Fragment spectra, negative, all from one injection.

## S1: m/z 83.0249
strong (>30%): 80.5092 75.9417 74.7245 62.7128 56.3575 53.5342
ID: Tentative composition C3H3N2O-. This scan alone may not settle the call. Much of the strong signal is not assigned to this ion. tR 17.2 min. Energy setting: 35.

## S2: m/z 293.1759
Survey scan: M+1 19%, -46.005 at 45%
strong (>30%): 236.1049 [C13H16O4-•] 221.1542 [C14H21O2- (C3H4O2 lost)] 220.1463 [C14H20O2-•]
medium (5-30%): 286.3427 266.8863 261.7991 233.7612 216.9607 96.9691
ID: Ion formula C17H25O4-; adduct and structure open. This scan alone may not settle the call. Confidence 0.97. tR 18.3 min. Energy setting: 35.

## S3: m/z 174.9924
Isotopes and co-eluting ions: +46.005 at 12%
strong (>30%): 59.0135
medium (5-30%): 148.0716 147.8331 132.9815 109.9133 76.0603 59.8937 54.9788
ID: Losses from the precursor: C2H2O to 132.9815. tR 16.5 min. Energy setting: 35.

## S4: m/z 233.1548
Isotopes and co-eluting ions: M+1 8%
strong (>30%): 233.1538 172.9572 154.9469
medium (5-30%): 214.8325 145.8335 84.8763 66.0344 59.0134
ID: Tentative composition C15H21O2-. This scan alone may not settle the call. Much of the strong signal is not assigned to this ion. tR 18.8 min. Energy setting: 35.

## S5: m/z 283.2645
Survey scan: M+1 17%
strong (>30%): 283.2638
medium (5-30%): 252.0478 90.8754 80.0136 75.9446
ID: Tentative composition C18H35O2-. tR 18.2 min. Energy setting: 35.

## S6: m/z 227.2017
strong (>30%): 59.0135 [C2H3O2- (C12H24 lost)]
medium (5-30%): 227.2010 [precursor] 166.9834
weak (<5%): 215.2373 182.2229 148.9730 145.1799 106.0207 82.0121 81.9403 59.9677
ID: Ion formula C14H27O2-; adduct and structure open. This scan alone may not settle the call. Confidence 0.98. The spectrum may be mixed. tR 16.6 min. Energy setting: 35.

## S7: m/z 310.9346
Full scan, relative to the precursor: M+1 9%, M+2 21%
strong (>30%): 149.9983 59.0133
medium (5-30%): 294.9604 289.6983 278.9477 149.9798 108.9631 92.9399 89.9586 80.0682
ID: Likely inorganic or metal-containing ion. Confidence 0.65. tR 18.3 min. Energy setting: 35.

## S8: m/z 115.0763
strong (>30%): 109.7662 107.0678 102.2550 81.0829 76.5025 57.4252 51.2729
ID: Tentative composition C6H11O2-. This scan alone may not settle the call. Much of the strong signal is not assigned to this ion. The spectrum may be mixed. tR 18.5 min. Energy setting: 35.

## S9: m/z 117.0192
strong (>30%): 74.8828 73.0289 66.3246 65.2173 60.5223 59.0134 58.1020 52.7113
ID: Ion formula C4H5O4-; adduct and structure open. Much of the strong signal is not assigned to this ion. The spectrum may be mixed. tR 18.2 min. Energy setting: 35.

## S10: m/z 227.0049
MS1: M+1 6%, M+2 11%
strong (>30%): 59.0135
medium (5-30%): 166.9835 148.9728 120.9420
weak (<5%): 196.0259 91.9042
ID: Formula candidates: C6H11O5S2- (82% of fragment height). Top candidate: [M-H]- of C6H12O5S2. Under C6H11O5S2-: peaks explained: 166.9835 C4H7O3S2-, 148.9728 C4H5O2S2-, 120.9420 C2HO2S2-, 59.0135 C2H3O2-. Losses from the precursor: C2H4O2 to 166.9835. tR 16.7 min. Energy setting: 35.

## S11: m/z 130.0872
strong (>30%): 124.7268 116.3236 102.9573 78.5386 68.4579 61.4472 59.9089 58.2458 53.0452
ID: Tentative composition C6H12NO2-. Much of the strong signal is not assigned to this ion. tR 17.3 min. Energy setting: 35.

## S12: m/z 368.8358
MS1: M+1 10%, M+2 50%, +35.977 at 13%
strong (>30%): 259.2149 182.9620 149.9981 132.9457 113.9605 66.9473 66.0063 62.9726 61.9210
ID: Likely inorganic or metal-containing ion. Confidence 0.65. tR 18.2 min. Energy setting: 35.

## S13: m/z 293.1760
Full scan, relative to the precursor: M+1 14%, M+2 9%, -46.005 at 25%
strong (>30%): 236.1051 [C13H16O4-•] 221.1544 [C14H21O2- (C3H4O2 lost)] 220.1460 [C14H20O2-•]
medium (5-30%): 194.1569 163.8180 138.9979 137.8960 135.9426 112.9598 107.0298
ID: Ion formula C17H25O4-; adduct and structure open. This scan alone may not settle the call. Confidence 0.96. tR 18.8 min. Energy setting: 35.

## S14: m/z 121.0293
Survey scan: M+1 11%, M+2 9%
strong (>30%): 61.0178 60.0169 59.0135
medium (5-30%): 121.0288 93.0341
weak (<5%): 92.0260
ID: C7H5O2-; most likely C7H6O2 as [M-H]-. No structure assigned. tR 16.1 min. Energy setting: 35.

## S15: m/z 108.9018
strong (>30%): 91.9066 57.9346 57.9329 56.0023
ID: Likely inorganic or metal-containing ion. Confidence 0.65. tR 18.7 min. Energy setting: 35.

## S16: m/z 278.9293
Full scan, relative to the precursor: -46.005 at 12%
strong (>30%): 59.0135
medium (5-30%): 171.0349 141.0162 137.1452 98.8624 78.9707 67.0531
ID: Likely salt cluster ion: C4H6O8ClNaK-. This scan alone may not settle the call. Confidence 0.94. tR 16.6 min. Energy setting: 35.

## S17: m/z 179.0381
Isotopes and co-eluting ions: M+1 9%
strong (>30%): 59.0135 [C2H3O2- (C4H8O2S lost)]
medium (5-30%): 98.0503 83.5848 73.3552 71.0716 62.1332
weak (<5%): 73.6826
ID: Tentative composition C6H11O4S-. Confidence 0.64. tR 17.9 min. Energy setting: 35.

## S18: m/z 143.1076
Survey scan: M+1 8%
strong (>30%): 59.0135 [C2H3O2- (C6H12 lost)]
medium (5-30%): 143.1075 [precursor] 80.9165
weak (<5%): 126.6448 110.4954 89.5100
ID: C8H15O2-; most likely C8H16O2 as [M-H]-. No structure assigned. Confidence 0.85. tR 18.5 min. Energy setting: 35.
Ranked candidates for C8H16O2 [M-H]-: 27% octanoate, CCCCCCCC(=O)O | 6% Hexyl acetate, CCCCCCOC(C)=O | 67% none of these

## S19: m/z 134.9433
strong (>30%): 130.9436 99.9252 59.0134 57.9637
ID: Likely inorganic or metal-containing ion. Confidence 0.65. The spectrum may be mixed. tR 18.1 min. Energy setting: 35.

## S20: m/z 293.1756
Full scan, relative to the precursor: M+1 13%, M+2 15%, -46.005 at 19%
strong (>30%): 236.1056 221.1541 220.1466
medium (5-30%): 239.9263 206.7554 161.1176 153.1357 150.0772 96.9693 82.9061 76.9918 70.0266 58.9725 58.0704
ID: Ion formula C17H25O4-; adduct and structure open. This scan alone may not settle the call. tR 17.2 min. Energy setting: 35.

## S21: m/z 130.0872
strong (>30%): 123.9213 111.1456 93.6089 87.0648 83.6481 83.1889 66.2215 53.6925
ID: Tentative composition C6H12NO2-. Much of the strong signal is not assigned to this ion. tR 18.8 min. Energy setting: 35.

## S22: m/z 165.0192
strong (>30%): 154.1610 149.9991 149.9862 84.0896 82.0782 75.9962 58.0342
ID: Tentative composition C8H5O4-. Much of the strong signal is not assigned to this ion. tR 18.9 min. Energy setting: 35.

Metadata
Organism: Vibrio cholerae
Mass spectrometer: Thermo Fusion Orbitrap
Strain: N16961 background
Material: bacterial cells
Method: hilic neg
Sample: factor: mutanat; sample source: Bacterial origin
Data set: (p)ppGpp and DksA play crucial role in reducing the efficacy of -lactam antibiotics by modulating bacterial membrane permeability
